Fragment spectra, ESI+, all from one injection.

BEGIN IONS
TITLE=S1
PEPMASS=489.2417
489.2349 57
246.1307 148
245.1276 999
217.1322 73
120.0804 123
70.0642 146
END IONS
Small ions: 120.0804 C8H10N+, 70.0642 C4H8N+. Formula: undetermined. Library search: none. Observed at 230 s.

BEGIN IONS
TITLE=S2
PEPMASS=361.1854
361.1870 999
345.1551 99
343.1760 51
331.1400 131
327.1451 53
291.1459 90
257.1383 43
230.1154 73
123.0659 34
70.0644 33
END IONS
Losses from the precursor: H2O to 343.1760. Small ions: 70.0644 C4H8N+. Formula: undetermined. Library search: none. Observed at 259 s.

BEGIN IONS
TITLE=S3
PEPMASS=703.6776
563.5018 142
364.3373 253
363.3345 999 C23H43N2O+
END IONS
Tentative composition C42H88N4NaO2+. Another ion of the same compound would help confirm this. Observed at 719 s.

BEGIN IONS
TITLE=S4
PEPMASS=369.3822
369.3841 999 precursor
87.0990 48
86.0956 590 C5H12N+
END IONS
Ion C23H49N2O+, likely [M+H]+ of C23H48N2O; structure open. Observed at 801 s.

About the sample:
Organism: Burkholderia
Acquired on: impact
Run details: extract: ethyl acetate; medium: LB; strain: Burkholderia multivorans ATCC 17616; time: 48 h
Study: Burkholderia trimethoprim LB
Repository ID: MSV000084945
